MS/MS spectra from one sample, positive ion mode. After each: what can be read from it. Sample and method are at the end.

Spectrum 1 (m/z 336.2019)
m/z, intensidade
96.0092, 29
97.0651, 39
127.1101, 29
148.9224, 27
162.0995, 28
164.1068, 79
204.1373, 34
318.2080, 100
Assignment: Tentative composition C15H30NO7+. This ion alone may not settle the call. It comes off at 542 s.

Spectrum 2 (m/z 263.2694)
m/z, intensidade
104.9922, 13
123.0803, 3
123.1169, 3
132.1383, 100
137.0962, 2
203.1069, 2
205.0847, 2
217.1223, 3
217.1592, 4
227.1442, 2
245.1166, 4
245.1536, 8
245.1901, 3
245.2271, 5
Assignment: Tentative composition C14H35N2O2+. It comes off at 543 s.
Peaks:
132.1383 C7H18NO+

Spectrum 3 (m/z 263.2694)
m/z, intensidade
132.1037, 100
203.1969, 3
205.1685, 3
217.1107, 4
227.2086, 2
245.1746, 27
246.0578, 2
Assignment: Tentative composition C14H35N2O2+. This scan alone may not settle the call. Some main peaks are unassigned, so the spectrum may be mixed. It comes off at 543 s.

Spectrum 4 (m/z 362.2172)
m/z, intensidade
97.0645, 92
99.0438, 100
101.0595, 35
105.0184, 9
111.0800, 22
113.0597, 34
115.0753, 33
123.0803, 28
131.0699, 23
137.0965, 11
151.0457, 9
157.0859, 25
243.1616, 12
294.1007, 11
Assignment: Likely formula C17H28O7 ([M+NH4]+, ion C17H32NO7+). It comes off at 546 s.
Peaks:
243.1616 C16H21NO+•
157.0859 C8H13O3+
137.0965 C9H13O+
131.0699 C6H11O3+
123.0803 C8H11O+
115.0753 C6H11O2+
113.0597 C6H9O2+
111.0800 C7H11O+
105.0184 C3H5O4+
101.0595 C5H9O2+
99.0438 C5H7O2+
97.0645 C6H9O+

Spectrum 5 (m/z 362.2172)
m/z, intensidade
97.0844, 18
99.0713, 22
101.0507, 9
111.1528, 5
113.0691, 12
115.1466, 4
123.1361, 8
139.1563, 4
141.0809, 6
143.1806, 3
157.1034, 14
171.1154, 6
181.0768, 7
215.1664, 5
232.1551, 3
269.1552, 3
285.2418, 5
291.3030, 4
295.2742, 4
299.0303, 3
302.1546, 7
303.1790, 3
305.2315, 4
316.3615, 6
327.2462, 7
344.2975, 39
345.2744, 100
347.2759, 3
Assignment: Composition C17H32NO7+; not identified further. This scan alone may not settle the call. It comes off at 546 s.

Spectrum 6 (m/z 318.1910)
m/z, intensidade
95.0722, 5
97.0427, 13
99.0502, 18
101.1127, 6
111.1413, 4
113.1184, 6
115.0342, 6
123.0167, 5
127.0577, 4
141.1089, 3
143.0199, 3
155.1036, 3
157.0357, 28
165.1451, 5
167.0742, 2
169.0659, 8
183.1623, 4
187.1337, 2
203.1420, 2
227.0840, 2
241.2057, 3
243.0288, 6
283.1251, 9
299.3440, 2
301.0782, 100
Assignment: Composition C15H28NO6+; not identified further. This scan alone may not settle the call. Some main peaks are unassigned, so the spectrum may be mixed. It comes off at 547 s.

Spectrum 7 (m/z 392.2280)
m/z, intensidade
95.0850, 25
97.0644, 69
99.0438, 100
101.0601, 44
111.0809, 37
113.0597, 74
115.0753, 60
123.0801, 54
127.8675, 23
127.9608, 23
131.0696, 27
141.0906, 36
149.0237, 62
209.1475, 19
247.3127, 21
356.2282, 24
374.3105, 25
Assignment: Ranked ion formulas (unconfirmed): C18H34NO8+ (78% of fragment height). Assuming C18H34NO8+: main product ions: 149.0237 C8H5O3+, 141.0906 C8H13O2+, 131.0696 C6H11O3+, 123.0801 C8H11O+, 115.0753 C6H11O2+, 113.0597 C6H9O2+, 111.0809 C7H11O+, 101.0601 C5H9O2+, 99.0438 C5H7O2+, 97.0644 C6H9O+, 95.0850 C7H11+. It comes off at 548 s.

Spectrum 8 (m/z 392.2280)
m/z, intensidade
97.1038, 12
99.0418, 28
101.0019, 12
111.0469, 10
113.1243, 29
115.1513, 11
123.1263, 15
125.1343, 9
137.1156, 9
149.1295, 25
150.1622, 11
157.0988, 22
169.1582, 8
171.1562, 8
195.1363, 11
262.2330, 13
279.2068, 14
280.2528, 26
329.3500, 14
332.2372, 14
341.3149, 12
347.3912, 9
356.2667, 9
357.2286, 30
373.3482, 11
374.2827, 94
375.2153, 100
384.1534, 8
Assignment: Tentative composition C18H34NO8+. This scan alone may not settle the call. It comes off at 549 s.

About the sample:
MS platform: LTQ Velos ETD
This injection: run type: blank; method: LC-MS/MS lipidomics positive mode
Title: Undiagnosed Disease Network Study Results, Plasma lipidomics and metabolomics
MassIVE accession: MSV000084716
